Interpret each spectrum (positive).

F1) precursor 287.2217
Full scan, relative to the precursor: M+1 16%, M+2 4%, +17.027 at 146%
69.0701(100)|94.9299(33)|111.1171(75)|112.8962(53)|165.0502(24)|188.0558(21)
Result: Peaks explained: 111.1171 C8H15+, 69.0701 C5H9+. [M+H]+ of C16H30O4, probably 2,2,4-Trimethyl-1,3-pentadienol diisobutyrate, CC(C)C(=O)OCC(C)(C)C(OC(=O)C(C)C)C(C)C. Estimated probability 0.87. Retention time: 16.2 min. Collision energy 35.
Structure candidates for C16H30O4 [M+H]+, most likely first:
  2,2,4-Trimethyl-1,3-pentadienol diisobutyrate, CC(C)C(=O)OCC(C)(C)C(OC(=O)C(C)C)C(C)C: 87%
  other: 13%

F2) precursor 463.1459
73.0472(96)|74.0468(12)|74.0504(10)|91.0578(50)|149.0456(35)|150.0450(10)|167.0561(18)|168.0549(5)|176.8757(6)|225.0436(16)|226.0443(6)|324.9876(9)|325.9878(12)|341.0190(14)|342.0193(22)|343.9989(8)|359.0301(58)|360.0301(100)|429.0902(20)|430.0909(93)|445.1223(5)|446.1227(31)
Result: Reads as siloxane background ion. Estimated probability 0.95. Retention time: 16.2 min. Collision energy 35.

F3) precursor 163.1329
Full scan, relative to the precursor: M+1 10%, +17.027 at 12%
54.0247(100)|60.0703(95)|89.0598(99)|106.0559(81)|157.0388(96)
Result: Ion C8H19O3+, likely [M+H]+ of C8H18O3; structure open. Some main peaks are unassigned, so the spectrum may be mixed. Retention time: 16.2 min. Collision energy 35.

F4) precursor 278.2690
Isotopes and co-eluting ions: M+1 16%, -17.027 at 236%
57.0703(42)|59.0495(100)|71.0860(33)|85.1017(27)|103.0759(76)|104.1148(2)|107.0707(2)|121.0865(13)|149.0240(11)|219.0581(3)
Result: [M+NH4]+ of C15H32O3; a weak lead is 1-[2-(2-methoxyethoxy)ethoxy]decane, CCCCCCCCCCOCCOCCOC or something close to it. Likely class: Organooxygen compounds. Estimated probability 0.52. Retention time: 16.3 min. Collision energy 35.
Structure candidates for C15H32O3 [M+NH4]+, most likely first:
  1-[2-(2-methoxyethoxy)ethoxy]decane, CCCCCCCCCCOCCOCCOC: 52%
  2-(1-decoxypropan-2-yloxy)ethanol, CCCCCCCCCCOCC(C)OCCO: 4%
  other: 44%

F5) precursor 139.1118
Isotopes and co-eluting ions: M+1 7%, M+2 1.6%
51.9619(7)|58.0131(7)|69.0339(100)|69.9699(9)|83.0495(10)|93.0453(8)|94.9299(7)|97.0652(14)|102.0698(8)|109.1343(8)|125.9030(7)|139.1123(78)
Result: [M+H]+ of C9H14O; a weak lead is Isophorone, CC1=CC(=O)CC(C)(C)C1 or something close to it. This scan alone may not settle the call. Estimated probability 0.52. Retention time: 16.2 min. Collision energy 35.
Structure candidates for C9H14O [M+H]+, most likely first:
  Isophorone, CC1=CC(=O)CC(C)(C)C1: 48%
  3,4,5-trimethylcyclohex-2-en-1-one, CC1=CC(=O)CC(C)C1C: 6%
  4-ethyl-3,4-dimethylcyclopent-2-en-1-one, CCC1(C)CC(=O)C=C1C: 5%
  5-ethyl-3-methylcyclohex-2-en-1-one, CCC1CC(=O)C=C(C)C1: 3%
  other: 38%

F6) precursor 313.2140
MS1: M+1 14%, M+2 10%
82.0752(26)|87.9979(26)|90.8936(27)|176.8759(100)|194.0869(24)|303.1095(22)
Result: Ion formula C16H34KO3+; adduct and structure open. Another ion of the same compound would help confirm this. Some main peaks are unassigned, so the spectrum may be mixed. Retention time: 16.3 min. Collision energy 35.

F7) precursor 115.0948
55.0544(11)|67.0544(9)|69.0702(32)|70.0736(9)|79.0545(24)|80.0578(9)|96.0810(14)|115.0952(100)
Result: [M+H]+ of C6H11NO; best candidate, uncertain: Caprolactam, OC1=NCCCCC1. The selected precursor is its M+1 isotope peak. Estimated probability 0.68. The spectrum may be mixed. Retention time: 16.3 min. Collision energy 35.

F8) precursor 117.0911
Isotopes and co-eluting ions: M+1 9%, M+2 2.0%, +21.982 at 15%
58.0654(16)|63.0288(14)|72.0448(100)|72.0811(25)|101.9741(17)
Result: Ion C6H13O2+, likely [M+H]+ of C6H12O2; structure open. Some main peaks are unassigned, so the spectrum may be mixed. Retention time: 16.2 min. Collision energy 35.

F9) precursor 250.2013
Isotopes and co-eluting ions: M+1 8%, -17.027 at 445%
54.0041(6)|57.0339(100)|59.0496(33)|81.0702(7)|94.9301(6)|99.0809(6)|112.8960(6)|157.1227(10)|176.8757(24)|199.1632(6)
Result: Tentative composition C12H28NO4+. Estimated probability 0.67. Retention time: 16.3 min. Collision energy 35.
Structure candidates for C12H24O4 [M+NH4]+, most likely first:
  C=CCOCC(C)OCC(C)OCC(C)O: 31%
  2-[2-(2-prop-2-enoxypropoxy)propoxy]propan-1-ol, C=CCOC(C)COC(C)COC(C)CO: 5%
  other: 64%

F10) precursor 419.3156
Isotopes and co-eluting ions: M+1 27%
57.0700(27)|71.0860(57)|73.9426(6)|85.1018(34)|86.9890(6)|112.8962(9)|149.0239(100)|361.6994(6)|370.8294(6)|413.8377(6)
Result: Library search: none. Formula candidates: C26H43O4+ (score 0.87, explains 65%). If right, neutral C26H42O4, [M+H]+. Retention time: 16.2 min. Collision energy 35.

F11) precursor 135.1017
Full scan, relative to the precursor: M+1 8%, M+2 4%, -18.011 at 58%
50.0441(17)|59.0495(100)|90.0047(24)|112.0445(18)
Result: Ion C6H15O3+, likely [M+H]+ of C6H14O3; structure open. Estimated probability 0.83. Retention time: 16.2 min. Collision energy 35.
Structure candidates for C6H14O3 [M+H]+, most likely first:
  1,2,6-Hexanetriol, OCCCCC(O)CO: 36%
  Diglyme, COCCOCCOC: 13%
  poly(propylene glycol) macromolecule, CC(O)COC(C)CO: 8%
  other: 43%

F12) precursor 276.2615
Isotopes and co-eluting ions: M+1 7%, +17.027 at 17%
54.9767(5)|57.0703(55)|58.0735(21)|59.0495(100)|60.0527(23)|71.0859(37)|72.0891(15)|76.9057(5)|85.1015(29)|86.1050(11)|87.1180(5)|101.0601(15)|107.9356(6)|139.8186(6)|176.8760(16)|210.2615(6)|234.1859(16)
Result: Ion C16H35O3+, likely [M+H]+ of C16H34O3; structure open. The selected precursor is its M+1 isotope peak. Estimated probability 0.92. Retention time: 16.2 min. Collision energy 35.

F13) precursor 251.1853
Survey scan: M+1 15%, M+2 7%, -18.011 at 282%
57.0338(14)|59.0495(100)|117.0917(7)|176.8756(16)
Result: Fragments: 117.0917 C6H13O2+, 59.0495 C3H7O+, 57.0338 C3H5O+. [M+H]+ of C12H26O5; best candidate, uncertain: Tetrapropylene glycol, CC(O)COC(C)COC(C)COC(C)CO. Likely class: Organooxygen compounds. Estimated probability 0.53. Retention time: 16.2 min. Collision energy 35.
Structure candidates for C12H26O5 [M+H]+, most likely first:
  Tetrapropylene glycol, CC(O)COC(C)COC(C)COC(C)CO: 53%
  CC(O)COC(C)COCC(C)OCC(C)O: 6%
  1-[2-[2-(2-hydroxypropoxy)propoxy]propoxy]propan-2-ol, CC(O)COCC(C)OCC(C)OCC(C)O: 5%
  CC(O)COCC(C)OC(C)COCC(C)O: 5%
  3-[3-[3-(3-hydroxypropoxy)propoxy]propoxy]propan-1-ol, OCCCOCCCOCCCOCCCO: 5%
  other: 26%

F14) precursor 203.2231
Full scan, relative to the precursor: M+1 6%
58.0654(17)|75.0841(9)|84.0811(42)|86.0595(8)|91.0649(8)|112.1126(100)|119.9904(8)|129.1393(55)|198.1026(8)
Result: Spermine, NCCCNCCCCNCCCN; C10H26N4, [M+H]+. No standard was run. Likely class: Organonitrogen compounds. Estimated probability 0.91. Retention time: 16.3 min. Collision energy 35.
Structure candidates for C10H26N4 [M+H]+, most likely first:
  Spermine, NCCCNCCCCNCCCN: 91%
  other: 9%

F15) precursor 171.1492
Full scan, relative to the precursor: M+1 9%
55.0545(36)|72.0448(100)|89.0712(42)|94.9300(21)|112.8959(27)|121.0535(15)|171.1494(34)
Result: [M+H]+ of C9H18N2O; best candidate, uncertain: 3-Cyclohexyl-1,1-dimethylurea, CN(C)C(=O)NC1CCCCC1. Estimated probability 0.60. Retention time: 16.3 min. Collision energy 35.
Structure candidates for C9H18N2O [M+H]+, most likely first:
  3-Cyclohexyl-1,1-dimethylurea, CN(C)C(=O)NC1CCCCC1: 60%
  N,N,4,4,6-pentamethyl-5,6-dihydro-1,3-oxazin-2-amine, CC1CC(C)(C)N=C(N(C)C)O1: 5%
  other: 35%

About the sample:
Organism: Vibrio cholerae
Acquired on: Thermo Fusion Orbitrap
Study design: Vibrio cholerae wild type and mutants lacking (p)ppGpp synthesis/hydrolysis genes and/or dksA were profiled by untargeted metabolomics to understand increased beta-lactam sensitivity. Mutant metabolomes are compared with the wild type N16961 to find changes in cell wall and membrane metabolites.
This injection: material: bacterial cells; method: hilic pos; strain: N16961 background
Data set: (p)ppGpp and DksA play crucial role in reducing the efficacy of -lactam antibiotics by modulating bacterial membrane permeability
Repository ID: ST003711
